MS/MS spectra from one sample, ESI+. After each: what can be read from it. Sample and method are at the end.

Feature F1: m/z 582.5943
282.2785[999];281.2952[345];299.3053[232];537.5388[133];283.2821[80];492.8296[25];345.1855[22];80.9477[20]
[M+NH4]+ of C36H72N2O2; probably N-[2-(hexadecanoylamino)ethyl]octadecanamide, CCCCCCCCCCCCCCCCCC(=O)NCCNC(=O)CCCCCCCCCCCCCCC or a near isomer. (p = 0.70). Retention time: 2.2 min.
Structure candidates for C36H72N2O2 [M+NH4]+, most likely first: N-[2-(hexadecanoylamino)ethyl]octadecanamide, CCCCCCCCCCCCCCCCCC(=O)NCCNC(=O)CCCCCCCCCCCCCCC 0.70 | other 0.30
Assigned peaks: m/z 281.2952 C18H37N2+ | m/z 282.2785 C18H36NO+ | m/z 299.3053 C18H39N2O+

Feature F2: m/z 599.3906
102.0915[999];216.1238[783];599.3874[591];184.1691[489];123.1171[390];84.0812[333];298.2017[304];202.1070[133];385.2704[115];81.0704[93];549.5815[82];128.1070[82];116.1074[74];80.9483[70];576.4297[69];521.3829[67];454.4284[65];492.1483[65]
No annotation. Retention time: 1.1 min.

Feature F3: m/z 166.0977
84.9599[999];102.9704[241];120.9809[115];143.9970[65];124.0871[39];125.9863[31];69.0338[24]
Best ion formula, uncertain: C8H12N3O+. The call may need more than this one scan. Some main peaks are unassigned, so the spectrum may be mixed. Retention time: 1.1 min.

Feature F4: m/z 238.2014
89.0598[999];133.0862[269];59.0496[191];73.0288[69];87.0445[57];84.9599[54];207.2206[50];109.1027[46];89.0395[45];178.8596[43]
Best ion formula, uncertain: C11H28NO4+. Likely class: Organooxygen compounds. (p = 0.66). Retention time: 1.0 min.
Structure candidates for C11H24O4 [M+NH4]+, most likely first: 2-[2-(2-pentoxyethoxy)ethoxy]ethanol, CCCCCOCCOCCOCCO 0.06 | 1-[2-[2-(2-methoxyethoxy)ethoxy]ethoxy]butane, CCCCOCCOCCOCCOC 0.04 | other 0.90
Assigned peaks: m/z 59.0496 C3H7O+ | m/z 73.0288 C3H5O2+ | m/z 87.0445 C4H7O2+ | m/z 89.0598 C4H9O2+

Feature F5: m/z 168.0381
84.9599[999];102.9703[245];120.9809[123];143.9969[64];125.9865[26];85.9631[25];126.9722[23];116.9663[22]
Likely inorganic or metal-containing ion. (p = 0.80). Retention time: 0.9 min.

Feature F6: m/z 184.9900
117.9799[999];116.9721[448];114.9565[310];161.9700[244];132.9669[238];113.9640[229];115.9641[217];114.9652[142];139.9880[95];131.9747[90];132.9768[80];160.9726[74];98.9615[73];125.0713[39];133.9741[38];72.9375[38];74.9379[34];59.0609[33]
Likely inorganic or metal-containing ion. (p = 0.80). Retention time: 2.2 min.

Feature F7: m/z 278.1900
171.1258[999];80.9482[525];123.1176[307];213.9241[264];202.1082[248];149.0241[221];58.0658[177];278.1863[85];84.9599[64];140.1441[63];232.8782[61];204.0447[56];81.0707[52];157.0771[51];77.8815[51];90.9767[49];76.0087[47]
Best ion formula, uncertain: C20H24N+. The call may need more than this one scan. Some main peaks are unassigned, so the spectrum may be mixed. Retention time: 1.1 min.

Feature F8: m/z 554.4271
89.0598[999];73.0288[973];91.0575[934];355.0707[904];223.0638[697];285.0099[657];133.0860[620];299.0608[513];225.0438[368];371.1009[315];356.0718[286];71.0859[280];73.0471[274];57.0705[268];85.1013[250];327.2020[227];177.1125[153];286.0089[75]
Ion formula C28H60NO9+; adduct and structure open. This scan alone may not settle the call. Retention time: 2.7 min.

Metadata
Acquired on: Q Exactive
Study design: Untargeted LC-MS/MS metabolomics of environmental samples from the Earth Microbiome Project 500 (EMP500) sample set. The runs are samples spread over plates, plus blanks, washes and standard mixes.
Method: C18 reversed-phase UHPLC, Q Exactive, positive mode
Run type: blank
Project: EMP 500 Metabolomics
Repository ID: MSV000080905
